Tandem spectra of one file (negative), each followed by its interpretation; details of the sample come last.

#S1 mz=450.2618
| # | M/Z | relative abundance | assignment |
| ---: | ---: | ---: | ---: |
| 1 | 78.958 | 0.164 | O3P- |
| 2 | 124.940 | 0.082 |  |
| 3 | 211.844 | 0.083 |  |
| 4 | 216.186 | 0.086 |  |
| 5 | 219.959 | 0.633 |  |
| 6 | 253.217 | 1.000 | C16H29O2- (C5H12NO5P lost) |
| 7 | 402.223 | 0.103 |  |
| 8 | 450.265 | 0.236 | precursor |
Interpretation: Tentative composition C21H41NO7P-. The spectrum may be mixed. Retention 8.0 min. CE 40.

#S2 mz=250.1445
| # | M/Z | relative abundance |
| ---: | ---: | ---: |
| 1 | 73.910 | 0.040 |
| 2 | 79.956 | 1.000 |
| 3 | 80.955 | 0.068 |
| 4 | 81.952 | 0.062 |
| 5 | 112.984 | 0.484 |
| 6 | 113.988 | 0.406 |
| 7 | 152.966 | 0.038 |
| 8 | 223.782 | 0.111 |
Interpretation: Reads as inorganic or metal-containing ion. The spectrum may be mixed. Retention 8.1 min. CE 40.

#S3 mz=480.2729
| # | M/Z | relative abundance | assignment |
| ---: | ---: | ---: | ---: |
| 1 | 76.019 | 0.220 |  |
| 2 | 78.958 | 0.312 | O3P- |
| 3 | 78.973 | 0.224 |  |
| 4 | 123.966 | 0.242 |  |
| 5 | 196.038 | 0.301 |  |
| 6 | 224.815 | 0.368 |  |
| 7 | 283.229 | 1.000 |  |
| 8 | 350.881 | 0.231 |  |
| 9 | 405.865 | 0.208 |  |
| 10 | 480.275 | 0.865 | precursor |
Interpretation: Tentative composition C22H43NO8P-. The spectrum may be mixed. Retention 8.1 min. CE 40.

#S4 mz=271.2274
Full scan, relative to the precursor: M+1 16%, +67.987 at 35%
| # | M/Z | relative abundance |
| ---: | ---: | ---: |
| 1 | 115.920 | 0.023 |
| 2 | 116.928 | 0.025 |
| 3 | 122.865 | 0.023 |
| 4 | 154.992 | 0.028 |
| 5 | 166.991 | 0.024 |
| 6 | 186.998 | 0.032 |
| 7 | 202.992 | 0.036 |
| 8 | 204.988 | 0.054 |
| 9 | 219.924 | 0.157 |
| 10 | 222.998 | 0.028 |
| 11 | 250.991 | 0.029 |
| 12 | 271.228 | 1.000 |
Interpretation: Ion formula C16H31O3-; adduct and structure open. A better scan would help confirm this. Retention 8.1 min. CE 40.

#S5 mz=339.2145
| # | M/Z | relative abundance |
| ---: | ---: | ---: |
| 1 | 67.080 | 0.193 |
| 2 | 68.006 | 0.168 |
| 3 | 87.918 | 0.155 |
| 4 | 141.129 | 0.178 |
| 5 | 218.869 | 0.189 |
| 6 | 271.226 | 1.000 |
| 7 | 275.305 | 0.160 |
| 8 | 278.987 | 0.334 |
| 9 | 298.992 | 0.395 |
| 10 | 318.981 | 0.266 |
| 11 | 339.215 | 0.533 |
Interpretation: Tentative composition C17H32NaO5-. Another ion of the same compound would help confirm this. The spectrum may be mixed. Retention 8.1 min. CE 40.

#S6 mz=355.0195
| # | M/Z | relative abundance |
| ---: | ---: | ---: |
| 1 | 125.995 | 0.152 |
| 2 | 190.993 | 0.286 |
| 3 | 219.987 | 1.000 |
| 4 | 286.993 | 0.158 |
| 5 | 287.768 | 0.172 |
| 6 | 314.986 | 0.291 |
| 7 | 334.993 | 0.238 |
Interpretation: Formula candidates: C9H12N2O11P-, score 0.20. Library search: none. The spectrum may be mixed. Retention 8.1 min. CE 40.

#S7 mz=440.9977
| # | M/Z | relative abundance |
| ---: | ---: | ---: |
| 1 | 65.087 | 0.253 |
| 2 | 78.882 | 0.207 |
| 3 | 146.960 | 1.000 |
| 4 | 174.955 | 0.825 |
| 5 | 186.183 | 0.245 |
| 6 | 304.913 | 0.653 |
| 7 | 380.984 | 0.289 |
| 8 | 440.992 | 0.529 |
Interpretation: Reads as inorganic or metal-containing ion. A better scan would help confirm this. The spectrum may be mixed. Retention 8.1 min. CE 40.

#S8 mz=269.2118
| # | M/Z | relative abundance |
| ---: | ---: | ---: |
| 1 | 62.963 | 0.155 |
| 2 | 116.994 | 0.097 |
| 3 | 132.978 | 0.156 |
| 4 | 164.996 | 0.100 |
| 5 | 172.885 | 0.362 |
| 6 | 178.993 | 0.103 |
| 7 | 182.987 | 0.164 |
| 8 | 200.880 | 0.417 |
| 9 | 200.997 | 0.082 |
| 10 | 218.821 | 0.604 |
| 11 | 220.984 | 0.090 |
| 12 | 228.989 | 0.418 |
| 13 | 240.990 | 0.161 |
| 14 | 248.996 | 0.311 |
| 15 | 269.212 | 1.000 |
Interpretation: Tentative composition C16H29O3-. Possibly formed in the source. Some main peaks are unassigned, so the spectrum may be mixed. The spectrum may be mixed. Retention 8.1 min. CE 40.

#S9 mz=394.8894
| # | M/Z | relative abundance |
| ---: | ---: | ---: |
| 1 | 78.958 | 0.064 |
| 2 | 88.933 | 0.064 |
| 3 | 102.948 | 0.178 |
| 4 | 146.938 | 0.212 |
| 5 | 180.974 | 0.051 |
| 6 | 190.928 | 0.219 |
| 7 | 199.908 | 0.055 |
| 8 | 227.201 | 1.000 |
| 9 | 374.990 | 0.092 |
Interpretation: Reads as inorganic or metal-containing ion. A better scan would help confirm this. The spectrum may be mixed. Retention 8.0 min. CE 40.

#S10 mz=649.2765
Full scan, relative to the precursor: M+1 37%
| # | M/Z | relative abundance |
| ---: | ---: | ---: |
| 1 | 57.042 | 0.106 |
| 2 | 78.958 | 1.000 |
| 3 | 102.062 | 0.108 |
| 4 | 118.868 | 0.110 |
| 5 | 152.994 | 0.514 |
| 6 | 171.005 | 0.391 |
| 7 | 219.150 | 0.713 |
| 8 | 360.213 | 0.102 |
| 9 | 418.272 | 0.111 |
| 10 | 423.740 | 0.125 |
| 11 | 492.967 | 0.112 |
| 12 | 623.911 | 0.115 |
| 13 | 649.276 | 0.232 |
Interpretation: Formula candidates: C33H46O11P-, score 0.49. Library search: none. Retention 8.1 min. CE 40.

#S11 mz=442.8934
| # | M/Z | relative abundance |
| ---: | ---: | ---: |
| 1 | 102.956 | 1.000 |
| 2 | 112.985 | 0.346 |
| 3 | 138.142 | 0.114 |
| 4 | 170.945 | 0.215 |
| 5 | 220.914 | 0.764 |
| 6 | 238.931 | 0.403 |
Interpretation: Reads as inorganic or metal-containing ion. The spectrum may be mixed. Retention 8.0 min. CE 40.

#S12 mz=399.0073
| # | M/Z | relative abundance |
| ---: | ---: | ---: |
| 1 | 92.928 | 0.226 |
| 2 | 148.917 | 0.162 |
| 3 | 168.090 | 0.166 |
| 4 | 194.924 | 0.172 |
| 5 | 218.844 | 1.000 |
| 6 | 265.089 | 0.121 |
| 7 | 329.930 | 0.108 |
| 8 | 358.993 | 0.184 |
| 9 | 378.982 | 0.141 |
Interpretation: Reads as inorganic or metal-containing ion. The spectrum may be mixed. Retention 8.1 min. CE 40.

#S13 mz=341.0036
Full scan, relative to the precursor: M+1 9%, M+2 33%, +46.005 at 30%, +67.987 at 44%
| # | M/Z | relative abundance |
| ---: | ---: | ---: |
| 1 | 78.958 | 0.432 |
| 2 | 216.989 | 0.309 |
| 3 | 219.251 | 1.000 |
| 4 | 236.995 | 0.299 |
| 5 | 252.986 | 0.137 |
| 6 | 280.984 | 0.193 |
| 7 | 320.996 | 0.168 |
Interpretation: Neutral losses: HF to 320.996, C2H4O2 to 280.984. No formula scored well. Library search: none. Retention 8.1 min. CE 40.

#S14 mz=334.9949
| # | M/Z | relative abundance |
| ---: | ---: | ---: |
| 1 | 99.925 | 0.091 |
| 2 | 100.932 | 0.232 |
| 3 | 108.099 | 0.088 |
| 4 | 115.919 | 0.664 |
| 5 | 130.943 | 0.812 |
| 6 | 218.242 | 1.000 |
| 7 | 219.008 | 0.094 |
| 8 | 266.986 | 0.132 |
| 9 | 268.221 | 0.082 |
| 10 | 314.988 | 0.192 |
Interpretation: Reads as inorganic or metal-containing ion. The spectrum may be mixed. Retention 8.1 min. CE 40.

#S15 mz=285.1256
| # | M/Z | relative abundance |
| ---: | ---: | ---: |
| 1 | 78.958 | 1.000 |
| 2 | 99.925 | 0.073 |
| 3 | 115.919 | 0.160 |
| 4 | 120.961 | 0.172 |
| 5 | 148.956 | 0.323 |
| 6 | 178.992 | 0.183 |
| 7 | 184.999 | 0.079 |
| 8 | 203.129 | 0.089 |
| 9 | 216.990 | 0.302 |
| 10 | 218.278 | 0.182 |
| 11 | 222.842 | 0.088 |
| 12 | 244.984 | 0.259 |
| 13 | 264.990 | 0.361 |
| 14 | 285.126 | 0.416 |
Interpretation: Tentative composition C14H22O4P-. The spectrum may be mixed. Retention 8.0 min. CE 40.

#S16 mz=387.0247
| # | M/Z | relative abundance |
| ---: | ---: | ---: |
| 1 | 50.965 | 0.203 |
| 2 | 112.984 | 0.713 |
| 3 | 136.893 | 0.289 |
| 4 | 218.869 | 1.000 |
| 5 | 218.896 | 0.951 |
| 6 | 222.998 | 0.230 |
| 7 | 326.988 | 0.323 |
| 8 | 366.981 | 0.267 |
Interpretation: Reads as inorganic or metal-containing ion. The spectrum may be mixed. Retention 8.0 min. CE 40.

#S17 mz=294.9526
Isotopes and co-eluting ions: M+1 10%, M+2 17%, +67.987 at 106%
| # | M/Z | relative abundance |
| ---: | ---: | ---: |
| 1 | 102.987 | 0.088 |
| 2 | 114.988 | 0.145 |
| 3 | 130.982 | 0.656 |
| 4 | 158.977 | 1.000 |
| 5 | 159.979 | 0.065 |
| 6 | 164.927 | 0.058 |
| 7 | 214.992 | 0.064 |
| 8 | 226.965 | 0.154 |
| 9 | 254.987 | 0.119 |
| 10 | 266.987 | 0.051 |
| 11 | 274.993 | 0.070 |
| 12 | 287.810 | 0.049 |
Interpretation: Reads as inorganic or metal-containing ion. Retention 8.1 min. CE 40.

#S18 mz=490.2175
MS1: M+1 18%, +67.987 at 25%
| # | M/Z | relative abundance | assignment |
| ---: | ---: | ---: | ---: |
| 1 | 78.958 | 0.158 | O3P- |
| 2 | 141.960 | 0.104 |  |
| 3 | 158.872 | 0.107 |  |
| 4 | 220.202 | 0.712 | C13H27NNa- |
| 5 | 225.185 | 1.000 | C14H25O2- |
| 6 | 254.219 | 0.140 |  |
| 7 | 413.746 | 0.125 |  |
| 8 | 422.231 | 0.736 |  |
| 9 | 475.669 | 0.120 |  |
Interpretation: Probably LPE 14:1, C19H38NO7P, as [M-H+HCOONa]-. Another ion of the same compound would help confirm this. Retention 8.0 min. CE 40.

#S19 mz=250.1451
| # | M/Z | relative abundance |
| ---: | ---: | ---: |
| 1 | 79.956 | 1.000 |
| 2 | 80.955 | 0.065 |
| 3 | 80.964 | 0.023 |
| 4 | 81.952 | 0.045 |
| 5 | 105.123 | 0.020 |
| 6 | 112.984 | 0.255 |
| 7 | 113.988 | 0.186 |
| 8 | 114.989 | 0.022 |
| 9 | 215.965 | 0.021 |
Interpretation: Reads as inorganic or metal-containing ion. The spectrum may be mixed. Retention 8.1 min. CE 40.

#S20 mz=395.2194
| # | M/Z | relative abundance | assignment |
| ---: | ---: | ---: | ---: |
| 1 | 76.007 | 0.040 |  |
| 2 | 78.958 | 0.054 | O3P- |
| 3 | 96.958 | 0.064 |  |
| 4 | 102.947 | 0.152 |  |
| 5 | 146.937 | 0.170 |  |
| 6 | 167.010 | 0.051 | C4H8O5P- |
| 7 | 190.927 | 0.193 |  |
| 8 | 221.222 | 0.147 |  |
| 9 | 221.247 | 0.082 |  |
| 10 | 227.201 | 1.000 | C14H27O2- (C4H9O5P lost) |
| 11 | 240.988 | 0.052 |  |
| 12 | 265.148 | 0.059 |  |
| 13 | 268.987 | 0.045 |  |
| 14 | 314.986 | 0.075 |  |
| 15 | 374.991 | 0.083 |  |
| 16 | 395.220 | 0.192 | precursor |
Interpretation: Ion C18H36O7P-, likely [M-H]- of C18H37O7P; structure open. Class: Glycerophospholipids. A better scan would help confirm this. The spectrum may be mixed. Retention 8.1 min. CE 40.
Ranked candidates for C18H37O7P [M-H]-: (2-methoxy-3-phosphonooxypropyl) tetradecanoate, CCCCCCCCCCCCCC(=O)OCC(COP(=O)(O)O)OC (0.07); CCCCCCCCCCCCCC(=O)OCC(O)COP(=O)(O)OC (in silico) (0.04); not listed (0.89)

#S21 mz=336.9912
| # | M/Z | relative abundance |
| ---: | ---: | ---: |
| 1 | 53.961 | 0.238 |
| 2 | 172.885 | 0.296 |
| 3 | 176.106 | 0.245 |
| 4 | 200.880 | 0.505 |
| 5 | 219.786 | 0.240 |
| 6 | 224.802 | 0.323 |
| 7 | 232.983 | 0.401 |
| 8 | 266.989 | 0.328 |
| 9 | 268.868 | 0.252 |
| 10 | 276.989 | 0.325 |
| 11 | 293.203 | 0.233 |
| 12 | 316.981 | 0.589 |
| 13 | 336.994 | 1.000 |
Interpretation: Reads as inorganic or metal-containing ion. The spectrum may be mixed. Retention 8.1 min. CE 40.

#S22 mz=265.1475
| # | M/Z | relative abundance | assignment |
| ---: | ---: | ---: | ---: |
| 1 | 96.959 | 0.853 | HO4S- (C12H24 lost) |
| 2 | 112.984 | 0.105 |  |
| 3 | 115.920 | 0.040 |  |
| 4 | 137.000 | 0.036 |  |
| 5 | 178.992 | 0.092 |  |
| 6 | 204.991 | 0.041 |  |
| 7 | 216.988 | 0.180 |  |
| 8 | 224.997 | 0.042 |  |
| 9 | 244.981 | 0.156 |  |
| 10 | 265.148 | 1.000 | precursor |
Interpretation: [M-H]- of C12H26O4S; probably Dodecyl sulfate, CCCCCCCCCCCCOS(=O)(=O)O or a near isomer. Class: Organic sulfuric acids and derivatives. The spectrum may be mixed. Retention 8.0 min. CE 40.
Ranked candidates for C12H26O4S [M-H]-: Dodecyl sulfate, CCCCCCCCCCCCOS(=O)(=O)O (0.89); not listed (0.11)

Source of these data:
Source: Edwardsiella tarda
MS platform: Agilent 6470A
Sample metadata: time: 5 h; strain: ATCC 15947; medium: M9 minimal medium; treatment: exogenous L-arginine; material: Bacterial cells; sample source: Wild-type
Title: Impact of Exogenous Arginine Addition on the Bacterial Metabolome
